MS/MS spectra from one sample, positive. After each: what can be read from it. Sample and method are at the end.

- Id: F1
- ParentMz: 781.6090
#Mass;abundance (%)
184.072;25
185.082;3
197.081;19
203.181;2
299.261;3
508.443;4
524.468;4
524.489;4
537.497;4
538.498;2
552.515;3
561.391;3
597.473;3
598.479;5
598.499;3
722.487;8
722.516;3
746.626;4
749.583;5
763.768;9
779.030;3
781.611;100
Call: Mass differences fit CH4O to 749.583. Formula: undetermined. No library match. Elutes at 601 s.

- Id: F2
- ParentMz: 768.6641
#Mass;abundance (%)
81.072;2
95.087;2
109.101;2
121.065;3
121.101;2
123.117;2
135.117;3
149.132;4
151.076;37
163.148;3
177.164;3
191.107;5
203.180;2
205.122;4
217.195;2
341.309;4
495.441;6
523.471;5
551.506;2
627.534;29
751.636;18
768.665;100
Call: C53H86NO2+; most likely C53H82O2 as [M+NH4]+. No structure assigned. Likely class: Prenol lipids. Elutes at 605 s.
Peaks: 95.087 = C7H11+; 109.101 = C8H13+; 121.065 = C8H9O+; 121.101 = C9H13+; 123.117 = C9H15+; 135.117 = C10H15+; 149.132 = C11H17+; 151.076 = C9H11O2+; 163.148 = C12H19+; 177.164 = C13H21+; 191.107 = C12H15O2+; 203.180 = C15H23+; 205.122 = C13H17O2+; 217.195 = C16H25+; 751.636 = C53H83O2+ (loss of NH3); 768.665 = C53H86NO2+ precursor
Ranked candidates for C53H82O2 [M+NH4]+: plastoquinol-9, CC(C)=CCCC(C)=CCCC(C)=CCCC(C)=CCCC(C)=CCCC(C)=CCCC(C)=CCCC(C)=CCCC(C)=CCc1cc(O)c(C)c(C)c1O, p=15%; plastochromanol 8, CC(C)=CCCC(C)=CCCC(C)=CCCC(C)=CCCC(C)=CCCC(C)=CCCC(C)=CCCC(C)=CCCC1(C)CCc2cc(O)c(C)c(C)c2O1, p=11%; CC(C)=CCCC(C)=CCCC(C)=CCCC(C)=CCCC(C)=CCCC(C)=CCCC(C)=CCCC(C)=CCCC(C)=CCCc1cc(O)cc(C)c1O, p=3%; something else, p=71%

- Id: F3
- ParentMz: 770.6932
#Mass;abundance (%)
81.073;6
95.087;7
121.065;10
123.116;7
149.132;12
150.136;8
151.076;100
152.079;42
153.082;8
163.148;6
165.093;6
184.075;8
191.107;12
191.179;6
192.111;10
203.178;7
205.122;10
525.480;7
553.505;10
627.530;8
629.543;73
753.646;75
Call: Low-mass fragments fit 165.093 C10H13O2+, 163.148 C12H19+, 95.087 C7H11+. Formula: undetermined. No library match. Elutes at 605 s.

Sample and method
Organism: Mus musculus
Study design: Lipidomics of plasma, kidney, sciatic nerve and retina from control (db/m) and diabetic (db/db) mice. The study compares diabetic with control animals within each tissue to look at microvascular complications.
This injection: genotype: db/m; health: control; material: kidney; enos background: +/+
Project: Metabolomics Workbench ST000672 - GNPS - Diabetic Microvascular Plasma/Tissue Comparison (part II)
